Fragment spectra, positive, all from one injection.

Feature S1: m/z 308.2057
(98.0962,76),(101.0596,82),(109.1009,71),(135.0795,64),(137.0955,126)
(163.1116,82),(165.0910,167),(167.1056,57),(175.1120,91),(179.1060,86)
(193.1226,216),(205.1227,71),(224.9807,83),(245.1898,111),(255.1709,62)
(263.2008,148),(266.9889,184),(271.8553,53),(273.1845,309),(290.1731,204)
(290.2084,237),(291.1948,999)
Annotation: By mass alone: 163.1116 C11H15O+, 109.1009 C8H13+, 101.0596 C5H9O2+, 98.0962 C6H12N+. No formula scored well. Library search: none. RT 5.8 min.

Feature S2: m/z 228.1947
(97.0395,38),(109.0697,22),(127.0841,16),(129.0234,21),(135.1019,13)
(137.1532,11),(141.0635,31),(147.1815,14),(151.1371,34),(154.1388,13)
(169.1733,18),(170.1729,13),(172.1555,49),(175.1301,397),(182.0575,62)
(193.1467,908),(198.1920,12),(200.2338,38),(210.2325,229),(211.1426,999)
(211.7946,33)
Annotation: Ion formula C13H26NO2+; adduct and structure open. This scan alone may not settle the call. Much of the strong signal is not assigned to this ion. RT 7.1 min.

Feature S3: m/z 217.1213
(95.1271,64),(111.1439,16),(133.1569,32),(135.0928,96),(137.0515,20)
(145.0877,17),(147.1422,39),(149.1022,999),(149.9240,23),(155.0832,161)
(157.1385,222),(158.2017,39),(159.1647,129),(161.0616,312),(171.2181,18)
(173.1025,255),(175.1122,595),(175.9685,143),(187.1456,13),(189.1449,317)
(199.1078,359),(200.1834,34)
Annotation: Ion formula probably C14H17O2+. Much of the strong signal is not assigned to this ion. RT 6.5 min.

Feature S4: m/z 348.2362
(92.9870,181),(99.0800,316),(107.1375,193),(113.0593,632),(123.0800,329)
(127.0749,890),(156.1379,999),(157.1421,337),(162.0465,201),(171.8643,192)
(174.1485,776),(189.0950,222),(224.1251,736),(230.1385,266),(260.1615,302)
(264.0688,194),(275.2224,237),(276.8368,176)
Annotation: Formula candidates: C17H34NO6+, score 0.76. If C17H34NO6+: fragment formulas: 275.2224 C15H31O4+, 230.1385 C11H20NO4+, 174.1485 C9H20NO2+, 156.1379 C9H18NO+, 127.0749 C7H11O2+, 123.0800 C8H11O+, 113.0593 C6H9O2+, 99.0800 C6H11O+. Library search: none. RT 5.3 min.

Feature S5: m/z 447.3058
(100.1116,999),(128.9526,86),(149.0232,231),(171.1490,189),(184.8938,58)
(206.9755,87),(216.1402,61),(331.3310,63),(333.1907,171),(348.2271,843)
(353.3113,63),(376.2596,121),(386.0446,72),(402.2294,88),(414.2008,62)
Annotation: By mass alone: 171.1490 C9H19N2O+, 100.1116 C6H14N+. Formula candidates: C23H39N6O3+, score 0.10. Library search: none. RT 6.6 min.

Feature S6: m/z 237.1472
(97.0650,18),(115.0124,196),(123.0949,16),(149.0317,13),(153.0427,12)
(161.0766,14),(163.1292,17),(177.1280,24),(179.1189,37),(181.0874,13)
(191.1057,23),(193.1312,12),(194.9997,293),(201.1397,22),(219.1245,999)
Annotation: Ion formula C14H21O3+; adduct and structure open. This scan alone may not settle the call. Much of the strong signal is not assigned to this ion. RT 6.3 min.

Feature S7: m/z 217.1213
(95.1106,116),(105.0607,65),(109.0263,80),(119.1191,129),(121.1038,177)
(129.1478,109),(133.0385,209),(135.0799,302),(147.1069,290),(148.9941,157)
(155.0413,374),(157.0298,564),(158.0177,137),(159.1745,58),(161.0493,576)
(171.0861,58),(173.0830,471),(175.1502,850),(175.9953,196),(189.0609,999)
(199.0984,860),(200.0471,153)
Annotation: Ion formula C14H17O2+; adduct and structure open. This scan alone may not settle the call. Much of the strong signal is not assigned to this ion. RT 8.8 min.

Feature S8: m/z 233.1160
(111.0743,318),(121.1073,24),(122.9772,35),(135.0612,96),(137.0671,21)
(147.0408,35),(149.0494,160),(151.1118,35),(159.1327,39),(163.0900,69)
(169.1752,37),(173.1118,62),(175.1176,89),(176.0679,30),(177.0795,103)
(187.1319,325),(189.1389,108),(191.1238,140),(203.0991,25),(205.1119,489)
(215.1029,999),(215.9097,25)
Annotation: Ion formula C14H17O3+; adduct and structure open. This scan alone may not settle the call. Much of the strong signal is not assigned to this ion. RT 6.8 min.

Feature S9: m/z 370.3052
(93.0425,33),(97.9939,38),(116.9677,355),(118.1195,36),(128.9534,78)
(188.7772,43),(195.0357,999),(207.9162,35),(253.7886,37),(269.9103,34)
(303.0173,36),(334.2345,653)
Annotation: Ion formula probably C20H40N3O3+. This scan alone may not settle the call. Much of the strong signal is not assigned to this ion. RT 8.6 min.

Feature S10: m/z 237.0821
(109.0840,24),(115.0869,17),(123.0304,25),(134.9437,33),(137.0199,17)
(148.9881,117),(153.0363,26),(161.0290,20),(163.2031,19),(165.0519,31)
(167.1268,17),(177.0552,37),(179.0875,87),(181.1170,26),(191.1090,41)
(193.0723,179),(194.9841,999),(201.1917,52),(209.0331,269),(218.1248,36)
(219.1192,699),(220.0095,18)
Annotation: Reads as calcium adduct ion (CaC8H21O3S+). This scan alone may not settle the call. (p = 0.70). RT 7.9 min.

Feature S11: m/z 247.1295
(125.0594,47) C7H9O2+,(135.0803,67) C9H11O+,(137.0961,31) C9H13O+,(149.0594,279) C9H9O2+ (C6H10O lost),(149.0960,41) C10H13O+ (C5H6O2 lost)
(173.0956,48) C12H13O+ (C3H6O2 lost),(173.1324,23) C13H17+ (C2H2O3 lost),(175.1109,20) C12H15O+ (C3H4O2 lost),(177.0908,33) C11H13O2+ (C4H6O lost),(187.1114,37) C13H15O+ (C2H4O2 lost)
(189.0907,42) C12H13O2+ (C3H6O lost),(191.1066,51) C12H15O2+ (C3H4O lost),(201.1272,88) C14H17O+ (CH2O2 lost),(205.0861,18) C12H13O3+ (C3H6 lost),(205.1226,20) C13H17O2+ (C2H2O lost)
(205.1586,21),(219.0562,33),(219.1015,22) C13H15O3+ (C2H4 lost),(219.1377,67) C14H19O2+ (CO lost),(229.1222,69) C15H17O2+ (H2O lost)
(229.1580,71),(247.1316,999) precursor
Annotation: Ion formula probably C15H19O3+. (p = 0.89). RT 6.3 min.

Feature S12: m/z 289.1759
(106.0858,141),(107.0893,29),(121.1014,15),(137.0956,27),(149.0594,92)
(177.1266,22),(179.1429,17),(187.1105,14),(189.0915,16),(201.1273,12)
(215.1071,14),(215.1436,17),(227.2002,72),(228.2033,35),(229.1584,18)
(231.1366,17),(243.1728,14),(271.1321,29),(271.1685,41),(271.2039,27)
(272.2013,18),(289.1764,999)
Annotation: By mass alone: 121.1014 C9H13+, 106.0858 C4H12NO2+. No formula scored well. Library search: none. RT 8.9 min.

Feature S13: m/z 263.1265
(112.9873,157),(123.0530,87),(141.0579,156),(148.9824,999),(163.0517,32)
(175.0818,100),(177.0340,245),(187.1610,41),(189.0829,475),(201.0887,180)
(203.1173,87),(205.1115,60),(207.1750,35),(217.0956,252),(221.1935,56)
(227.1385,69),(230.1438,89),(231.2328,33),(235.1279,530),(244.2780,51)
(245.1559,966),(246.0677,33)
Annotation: Ion formula C15H19O4+; adduct and structure open. This scan alone may not settle the call. Much of the strong signal is not assigned to this ion. RT 6.9 min.

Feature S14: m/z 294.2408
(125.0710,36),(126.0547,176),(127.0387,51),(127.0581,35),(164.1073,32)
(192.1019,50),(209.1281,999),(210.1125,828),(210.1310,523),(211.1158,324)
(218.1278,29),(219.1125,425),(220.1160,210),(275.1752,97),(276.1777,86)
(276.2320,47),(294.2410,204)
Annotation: Ion formula probably C18H32NO2+. This scan alone may not settle the call. RT 8.0 min.

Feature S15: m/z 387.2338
(123.0414,36) C5H8NaO2+,(137.0570,29) C6H10NaO2+,(139.0727,88) C6H12NaO2+,(153.0867,11),(179.1020,12)
(181.0830,56) C8H14NaO3+,(183.0623,66) C7H12NaO4+,(195.0988,91) C9H16NaO3+,(197.0779,42) C8H14NaO4+,(197.1145,280) C9H18NaO3+
(237.1422,12),(239.1237,20),(253.1414,23) C12H22NaO4+,(255.1193,52) C11H20NaO5+,(255.1562,552) C12H24NaO4+
(269.1720,55) C13H26NaO4+,(271.1132,19),(309.2043,37),(313.1978,424) C15H30NaO5+ (C3H6O2 lost),(327.2134,392) C16H32NaO5+ (C2H4O2 lost)
(369.2222,24),(387.2337,999) precursor
Annotation: Ion C18H36NaO7+, likely [M+Na]+ of C18H36O7; structure open. (p = 0.72). RT 5.2 min.

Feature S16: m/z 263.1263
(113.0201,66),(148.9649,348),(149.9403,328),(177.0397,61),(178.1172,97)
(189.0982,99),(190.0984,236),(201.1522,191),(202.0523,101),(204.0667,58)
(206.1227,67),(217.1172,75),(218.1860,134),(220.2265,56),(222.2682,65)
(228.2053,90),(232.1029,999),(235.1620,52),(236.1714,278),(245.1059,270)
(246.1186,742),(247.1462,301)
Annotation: Ion formula probably C15H19O4+. Much of the strong signal is not assigned to this ion. RT 6.8 min.

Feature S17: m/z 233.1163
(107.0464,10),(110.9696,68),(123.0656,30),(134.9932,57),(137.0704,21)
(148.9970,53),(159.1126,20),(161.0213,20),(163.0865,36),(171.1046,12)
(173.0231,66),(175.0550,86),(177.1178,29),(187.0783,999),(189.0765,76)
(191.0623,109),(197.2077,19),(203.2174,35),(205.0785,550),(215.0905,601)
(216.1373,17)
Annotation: Ion formula C14H17O3+; adduct and structure open. This scan alone may not settle the call. Much of the strong signal is not assigned to this ion. RT 5.6 min.

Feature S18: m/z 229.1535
(95.0848,48) C7H11+,(96.0804,144) C6H10N+,(102.0911,155) C5H12NO+,(114.0906,39),(116.1070,38)
(123.1168,68) C9H15+,(127.0388,494) C6H7O3+,(137.0962,37),(137.1075,50) C8H13N2+ (C3H8O3 lost),(145.0639,35)
(154.1223,123) C9H16NO+ (C2H5NO2 lost),(155.0700,999) C8H11O3+ (C3H10N2 lost),(159.1178,34),(169.1331,171) C9H17N2O+ (C2H4O2 lost),(173.0960,92)
(183.0658,41),(187.1117,81),(193.1224,73),(201.0533,42),(201.0911,87)
(201.1261,65),(211.1107,38)
Annotation: Ion formula C11H21N2O3+; adduct and structure open. This scan alone may not settle the call. (p = 0.91). RT 5.2 min.

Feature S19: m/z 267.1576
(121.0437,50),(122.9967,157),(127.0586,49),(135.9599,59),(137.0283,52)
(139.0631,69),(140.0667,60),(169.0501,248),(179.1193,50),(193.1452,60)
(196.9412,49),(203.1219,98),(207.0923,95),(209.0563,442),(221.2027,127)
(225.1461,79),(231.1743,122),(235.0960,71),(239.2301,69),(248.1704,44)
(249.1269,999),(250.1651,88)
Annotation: Ion formula probably C15H23O4+. Much of the strong signal is not assigned to this ion. RT 5.3 min.

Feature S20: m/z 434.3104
(98.9838,39),(110.0277,18),(113.1386,19),(115.0752,59) C6H11O2+,(134.9833,18)
(138.1107,18),(150.0350,19),(196.9487,22),(204.8456,18),(206.1774,23)
(244.9990,37),(292.2003,71) C16H26N3O2+,(346.9899,22),(359.9294,22),(376.2585,999) C21H34N3O3+ (C2H6N2 lost)
(434.3112,502) precursor
Annotation: Ion C23H40N5O3+, likely [M+H]+ of C23H39N5O3; structure open. This scan alone may not settle the call. (p = 0.71). RT 7.0 min.

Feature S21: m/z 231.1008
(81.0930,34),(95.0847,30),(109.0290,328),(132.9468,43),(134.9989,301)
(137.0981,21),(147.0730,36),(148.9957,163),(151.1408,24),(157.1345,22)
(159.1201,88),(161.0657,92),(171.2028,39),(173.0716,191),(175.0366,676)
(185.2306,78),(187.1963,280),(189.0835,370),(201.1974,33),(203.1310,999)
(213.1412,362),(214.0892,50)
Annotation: Ion formula C14H15O3+; adduct and structure open. This scan alone may not settle the call. Much of the strong signal is not assigned to this ion. RT 7.0 min.

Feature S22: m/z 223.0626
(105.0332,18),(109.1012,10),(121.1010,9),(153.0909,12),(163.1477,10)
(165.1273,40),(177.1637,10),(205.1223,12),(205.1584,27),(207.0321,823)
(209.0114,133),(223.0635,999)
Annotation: Likely siloxane background ion. (p = 0.95). RT 8.3 min.

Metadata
Source: Homo sapiens
Mass spectrometer: LTQ Orbitrap Velos
Treatment: mock infection
Method: lipidomics, positive mode
Time: 24 hours
Material: Calu-3 2B4 cells
Study: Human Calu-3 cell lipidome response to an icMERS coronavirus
